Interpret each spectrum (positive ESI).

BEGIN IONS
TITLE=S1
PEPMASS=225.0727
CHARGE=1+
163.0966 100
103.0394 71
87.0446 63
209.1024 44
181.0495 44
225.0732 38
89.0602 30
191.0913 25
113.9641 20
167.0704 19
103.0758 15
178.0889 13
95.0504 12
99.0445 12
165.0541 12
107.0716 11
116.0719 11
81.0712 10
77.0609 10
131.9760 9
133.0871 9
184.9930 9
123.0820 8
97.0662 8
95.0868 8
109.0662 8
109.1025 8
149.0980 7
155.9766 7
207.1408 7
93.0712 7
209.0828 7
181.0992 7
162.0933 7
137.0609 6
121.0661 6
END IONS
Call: Best ion formula, uncertain: C9H14NaO5+. Another ion of the same compound would help confirm this. Retention time: 0.6 min.

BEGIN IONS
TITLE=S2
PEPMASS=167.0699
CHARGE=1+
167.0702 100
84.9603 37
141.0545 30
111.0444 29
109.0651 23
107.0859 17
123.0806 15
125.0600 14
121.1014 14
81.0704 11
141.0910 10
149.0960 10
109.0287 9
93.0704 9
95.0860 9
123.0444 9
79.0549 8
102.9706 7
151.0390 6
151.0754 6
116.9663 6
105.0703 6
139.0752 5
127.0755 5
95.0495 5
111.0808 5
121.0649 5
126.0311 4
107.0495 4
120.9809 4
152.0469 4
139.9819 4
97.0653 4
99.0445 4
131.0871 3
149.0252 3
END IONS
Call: The ion is C9H11O3+. (p = 1.00). Retention time: 1.8 min.
Peaks: 79.0549 = C6H7+ (C3H4O3 lost); 81.0704 = C6H9+ (C3H2O3 lost); 93.0704 = C7H9+ (C2H2O3 lost); 95.0495 = C6H7O+ (C3H4O2 lost); 95.0860 = C7H11+ (C2O3 lost); 97.0653 = C6H9O+ (C3H2O2 lost); 99.0445 = C5H7O2+ (C4H4O lost); 105.0703 = C8H9+ (CH2O3 lost); 107.0495 = C7H7O+ (C2H4O2 lost); 109.0287 = C6H5O2+ (C3H6O lost); 109.0651 = C7H9O+ (C2H2O2 lost); 111.0444 = C6H7O2+ (C3H4O lost); 111.0808 = C7H11O+ (C2O2 lost); 121.0649 = C8H9O+ (CH2O2 lost); 123.0444 = C7H7O2+ (C2H4O lost); 125.0600 = C7H9O2+ (C2H2O lost); 126.0311 = C6H6O3+•; 139.0752 = C8H11O2+ (CO lost); 141.0545 = C7H9O3+ (C2H2 lost); 151.0390 = C8H7O3+ (CH4 lost); 152.0469 = C8H8O3+•; 167.0702 = C9H11O3+ (precursor)

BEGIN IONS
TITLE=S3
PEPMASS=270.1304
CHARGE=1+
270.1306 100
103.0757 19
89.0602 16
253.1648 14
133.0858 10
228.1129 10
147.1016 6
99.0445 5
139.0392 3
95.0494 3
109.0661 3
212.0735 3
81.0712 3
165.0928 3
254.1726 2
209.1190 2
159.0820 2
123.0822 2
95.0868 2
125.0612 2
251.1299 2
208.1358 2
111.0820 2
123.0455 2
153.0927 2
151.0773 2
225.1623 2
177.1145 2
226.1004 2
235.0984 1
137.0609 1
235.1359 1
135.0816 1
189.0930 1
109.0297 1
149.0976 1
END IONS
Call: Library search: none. No confident formula. Fragments with one fitting formula: 147.1016 C7H15O3+, 103.0757 C5H11O2+, 99.0445 C5H7O2+, 89.0602 C4H9O2+. Retention time: 1.7 min.

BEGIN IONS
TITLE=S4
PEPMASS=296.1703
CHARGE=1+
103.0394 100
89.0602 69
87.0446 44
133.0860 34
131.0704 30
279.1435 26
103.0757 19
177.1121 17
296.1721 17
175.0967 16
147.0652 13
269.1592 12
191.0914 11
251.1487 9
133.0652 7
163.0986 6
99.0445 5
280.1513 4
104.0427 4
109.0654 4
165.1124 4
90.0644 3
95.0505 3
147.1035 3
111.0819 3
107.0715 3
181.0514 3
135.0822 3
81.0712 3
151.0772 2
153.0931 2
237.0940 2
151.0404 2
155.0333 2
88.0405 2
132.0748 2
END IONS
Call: Tentatively 1,4,7,10,13,16-hexaoxacyclooctadecan-2-one, O=C1COCCOCCOCCOCCOCCO1 (C12H22O7, [M+NH4]+). (p = 0.65). Retention time: 2.0 min.
Candidates for C12H22O7 [M+NH4]+, with the chance of each: 1,4,7,10,13,16-hexaoxacyclooctadecan-2-one, O=C1COCCOCCOCCOCCOCCO1: 0.65; something else: 0.35
Peaks: 87.0446 = C4H7O2+; 89.0602 = C4H9O2+; 99.0445 = C5H7O2+ (C7H19NO5 lost); 103.0394 = C4H7O3+ (C8H19NO4 lost); 103.0757 = C5H11O2+ (C7H15NO5 lost); 109.0654 = C7H9O+ (C5H17NO6 lost); 131.0704 = C6H11O3+ (C6H15NO4 lost); 133.0652 = C9H9O+ (C3H17NO6 lost); 147.0652 = C6H11O4+ (C6H15NO3 lost); 175.0967 = C8H15O4+ (C4H11NO3 lost); 177.1121 = C8H17O4+ (C4H9NO3 lost); 191.0914 = C8H15O5+ (C4H11NO2 lost); 251.1487 = C11H23O6+ (CH3NO lost); 269.1592 = C11H25O7+ (HCN lost); 279.1435 = C12H23O7+ (NH3 lost); 296.1721 = C12H26NO7+ (precursor)

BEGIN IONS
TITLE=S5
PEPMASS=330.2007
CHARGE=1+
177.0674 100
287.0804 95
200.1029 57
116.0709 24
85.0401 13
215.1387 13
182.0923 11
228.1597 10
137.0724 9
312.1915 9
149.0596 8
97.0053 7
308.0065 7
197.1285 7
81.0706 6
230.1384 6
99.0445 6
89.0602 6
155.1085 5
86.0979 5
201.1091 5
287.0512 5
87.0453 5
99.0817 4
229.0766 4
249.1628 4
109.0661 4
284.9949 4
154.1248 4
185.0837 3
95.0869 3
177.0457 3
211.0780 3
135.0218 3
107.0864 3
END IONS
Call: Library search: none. No confident formula. Fragments with one fitting formula: 116.0709 C5H10NO2+, 99.0445 C5H7O2+, 89.0602 C4H9O2+, 85.0401 C3H5N2O+, 81.0706 C6H9+. Retention time: 1.9 min.

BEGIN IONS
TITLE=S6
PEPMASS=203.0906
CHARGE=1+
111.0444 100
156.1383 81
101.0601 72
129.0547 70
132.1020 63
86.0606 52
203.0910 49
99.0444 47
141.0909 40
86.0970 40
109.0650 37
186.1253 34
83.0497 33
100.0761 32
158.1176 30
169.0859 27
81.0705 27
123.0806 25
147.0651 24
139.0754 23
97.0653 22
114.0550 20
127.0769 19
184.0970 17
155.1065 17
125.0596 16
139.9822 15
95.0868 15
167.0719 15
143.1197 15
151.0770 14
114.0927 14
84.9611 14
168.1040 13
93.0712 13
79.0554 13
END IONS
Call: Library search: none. No confident formula. Losses from the precursor: CH2O2 + H2O to 139.0754. Fragments with one fitting formula: 129.0547 C6H9O3+, 111.0444 C6H7O2+, 109.0650 C7H9O+, 101.0601 C5H9O2+, 100.0761 C5H10NO+, 99.0444 C5H7O2+, 97.0653 C6H9O+, 86.0606 C4H8NO+, 83.0497 C5H7O+, 81.0705 C6H9+. Retention time: 0.7 min.

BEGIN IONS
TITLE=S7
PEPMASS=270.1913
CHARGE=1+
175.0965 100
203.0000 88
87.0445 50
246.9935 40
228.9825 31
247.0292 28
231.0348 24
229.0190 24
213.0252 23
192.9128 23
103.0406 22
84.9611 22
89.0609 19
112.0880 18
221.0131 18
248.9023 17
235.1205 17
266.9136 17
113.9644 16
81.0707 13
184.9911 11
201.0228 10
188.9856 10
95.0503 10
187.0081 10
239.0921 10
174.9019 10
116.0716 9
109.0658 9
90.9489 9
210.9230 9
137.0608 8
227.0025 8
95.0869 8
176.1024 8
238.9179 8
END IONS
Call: Best ion formula, uncertain: C11H28NO6+. A better scan would help confirm this. Much of the strong signal is not assigned to this ion. Retention time: 0.6 min.

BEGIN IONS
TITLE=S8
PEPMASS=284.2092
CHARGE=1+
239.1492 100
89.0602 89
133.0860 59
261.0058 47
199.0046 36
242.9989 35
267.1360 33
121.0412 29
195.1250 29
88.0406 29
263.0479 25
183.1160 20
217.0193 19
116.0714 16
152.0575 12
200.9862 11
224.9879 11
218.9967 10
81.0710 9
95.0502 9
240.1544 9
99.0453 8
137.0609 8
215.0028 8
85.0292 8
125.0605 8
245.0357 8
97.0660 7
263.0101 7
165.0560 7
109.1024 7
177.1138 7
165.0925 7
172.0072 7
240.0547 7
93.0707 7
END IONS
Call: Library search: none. No confident formula. Fragments with one fitting formula: 93.0707 C7H9+. Retention time: 0.6 min.

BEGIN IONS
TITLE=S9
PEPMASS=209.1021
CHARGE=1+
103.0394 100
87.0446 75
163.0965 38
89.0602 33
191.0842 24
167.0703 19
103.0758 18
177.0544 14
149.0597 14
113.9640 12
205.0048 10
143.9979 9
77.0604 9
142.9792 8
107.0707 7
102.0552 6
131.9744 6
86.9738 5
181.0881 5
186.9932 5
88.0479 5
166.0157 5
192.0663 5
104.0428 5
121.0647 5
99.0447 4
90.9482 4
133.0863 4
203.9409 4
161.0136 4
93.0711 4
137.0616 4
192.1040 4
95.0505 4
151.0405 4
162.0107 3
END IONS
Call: The ion is C8H17O6+. A better scan would help confirm this. (p = 0.90). Retention time: 0.5 min.
Peaks: 77.0604 = C3H9O2+ (C5H8O4 lost); 87.0446 = C4H7O2+ (C4H10O4 lost); 89.0602 = C4H9O2+ (C4H8O4 lost); 99.0447 = C5H7O2+ (C3H10O4 lost); 103.0394 = C4H7O3+ (C4H10O3 lost); 103.0758 = C5H11O2+ (C3H6O4 lost); 107.0707 = C4H11O3+ (C4H6O3 lost); 163.0965 = C7H15O4+ (CH2O2 lost)

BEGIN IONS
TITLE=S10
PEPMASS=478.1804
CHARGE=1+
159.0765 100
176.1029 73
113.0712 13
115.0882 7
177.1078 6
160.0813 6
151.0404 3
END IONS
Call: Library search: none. No confident formula. Fragments with one fitting formula: 159.0765 C6H11N2O3+, 113.0712 C5H9N2O+. Retention time: 1.4 min.

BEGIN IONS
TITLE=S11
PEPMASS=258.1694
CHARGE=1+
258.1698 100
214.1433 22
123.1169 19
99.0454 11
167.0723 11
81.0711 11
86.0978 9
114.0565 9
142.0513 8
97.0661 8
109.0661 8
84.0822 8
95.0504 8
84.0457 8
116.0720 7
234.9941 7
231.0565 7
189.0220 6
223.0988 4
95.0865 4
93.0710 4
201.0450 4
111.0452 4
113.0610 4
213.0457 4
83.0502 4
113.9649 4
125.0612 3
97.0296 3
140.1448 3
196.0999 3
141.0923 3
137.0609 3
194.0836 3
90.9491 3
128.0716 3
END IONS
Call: Best ion formula, uncertain: C13H24NO4+. A better scan would help confirm this. Retention time: 0.6 min.

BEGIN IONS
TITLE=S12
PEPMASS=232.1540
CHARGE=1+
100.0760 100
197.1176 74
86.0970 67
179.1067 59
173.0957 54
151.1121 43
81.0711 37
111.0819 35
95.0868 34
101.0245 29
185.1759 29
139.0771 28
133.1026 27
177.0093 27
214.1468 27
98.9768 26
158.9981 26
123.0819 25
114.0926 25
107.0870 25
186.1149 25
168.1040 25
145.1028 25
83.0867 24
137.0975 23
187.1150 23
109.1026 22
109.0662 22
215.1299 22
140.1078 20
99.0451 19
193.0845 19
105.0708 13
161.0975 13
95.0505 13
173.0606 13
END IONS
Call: The ion is C11H22NO4+. Retention time: 2.1 min.

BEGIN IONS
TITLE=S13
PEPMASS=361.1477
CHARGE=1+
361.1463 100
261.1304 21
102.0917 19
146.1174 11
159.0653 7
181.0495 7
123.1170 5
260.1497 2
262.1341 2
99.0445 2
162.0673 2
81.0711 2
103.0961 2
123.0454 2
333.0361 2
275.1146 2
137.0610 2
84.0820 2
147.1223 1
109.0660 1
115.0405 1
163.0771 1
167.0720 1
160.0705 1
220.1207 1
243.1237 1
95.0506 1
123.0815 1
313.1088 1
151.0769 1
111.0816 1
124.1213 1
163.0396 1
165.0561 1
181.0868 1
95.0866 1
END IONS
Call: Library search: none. No confident formula. Fragments with one fitting formula: 123.1170 C9H15+, 102.0917 C5H12NO+, 99.0445 C5H7O2+. Retention time: 2.0 min.

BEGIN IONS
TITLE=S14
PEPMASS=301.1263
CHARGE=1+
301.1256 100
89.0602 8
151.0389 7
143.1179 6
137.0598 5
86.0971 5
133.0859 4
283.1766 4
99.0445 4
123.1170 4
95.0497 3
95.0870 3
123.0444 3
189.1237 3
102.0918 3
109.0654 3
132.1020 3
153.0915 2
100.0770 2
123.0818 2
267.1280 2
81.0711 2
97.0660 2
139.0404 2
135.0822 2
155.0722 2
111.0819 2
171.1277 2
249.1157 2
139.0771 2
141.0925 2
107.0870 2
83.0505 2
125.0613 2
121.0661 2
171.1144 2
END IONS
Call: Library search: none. No confident formula. Fragments with one fitting formula: 132.1020 C6H14NO2+, 123.1170 C9H15+, 123.0444 C7H7O2+, 109.0654 C7H9O+, 102.0918 C5H12NO+, 99.0445 C5H7O2+, 95.0497 C6H7O+, 89.0602 C4H9O2+, 86.0971 C5H12N+. Retention time: 2.0 min.

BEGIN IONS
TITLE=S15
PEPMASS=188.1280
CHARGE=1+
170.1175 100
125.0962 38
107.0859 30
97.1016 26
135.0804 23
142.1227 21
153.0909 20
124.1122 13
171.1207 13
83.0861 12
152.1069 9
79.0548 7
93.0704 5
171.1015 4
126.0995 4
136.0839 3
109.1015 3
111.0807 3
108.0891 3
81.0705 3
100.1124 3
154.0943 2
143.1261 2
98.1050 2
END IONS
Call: Tentatively 9-amino-9-oxononanoic acid, NC(=O)CCCCCCCC(=O)O (C9H17NO3, [M+H]+). Likely class: Fatty Acyls. (p = 0.53). Retention time: 2.2 min.
Candidates for C9H17NO3 [M+H]+, with the chance of each: 9-amino-9-oxononanoic acid, NC(=O)CCCCCCCC(=O)O: 0.53; 8-amino-7-oxononanoic acid, CC(N)C(=O)CCCCCC(=O)O: 0.07; 8-amino-2-methyl-8-oxooctanoic acid, CC(CCCCCC(N)=O)C(=O)O: 0.05; something else: 0.35
Peaks: 79.0548 = C6H7+ (C3H11NO3 lost); 83.0861 = C6H11+ (C3H7NO3 lost); 93.0704 = C7H9+ (C2H9NO3 lost); 97.1016 = C7H13+ (C2H5NO3 lost); 107.0859 = C8H11+ (CH7NO3 lost); 124.1122 = C8H14N+ (CH2O2 + H2O lost); 142.1227 = C8H16NO+ (CH2O2 lost); 152.1069 = C9H14NO+ (2 H2O lost); 153.0909 = C9H13O2+ (H2O + NH3 lost); 170.1175 = C9H16NO2+ (H2O lost)

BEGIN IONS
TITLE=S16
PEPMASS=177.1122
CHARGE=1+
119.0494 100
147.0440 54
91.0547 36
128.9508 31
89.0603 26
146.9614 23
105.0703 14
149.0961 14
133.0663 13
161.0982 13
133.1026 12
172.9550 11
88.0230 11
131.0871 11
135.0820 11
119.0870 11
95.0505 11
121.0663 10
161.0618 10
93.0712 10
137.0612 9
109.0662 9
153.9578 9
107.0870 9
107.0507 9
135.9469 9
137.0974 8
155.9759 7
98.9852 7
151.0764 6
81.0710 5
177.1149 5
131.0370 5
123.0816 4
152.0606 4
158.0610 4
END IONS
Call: C8H17O4+; most likely C8H16O4 as [M+H]+. No structure assigned. Much of the strong signal is not assigned to this ion. Retention time: 1.6 min.

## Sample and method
Source given for the study: environmental samples
Mass spectrometer: Q Exactive
Study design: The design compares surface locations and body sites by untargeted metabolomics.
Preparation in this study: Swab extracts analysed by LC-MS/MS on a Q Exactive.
Material: car surface swab
Area: Driver
Title: MS Human habitat Group 3
Accession: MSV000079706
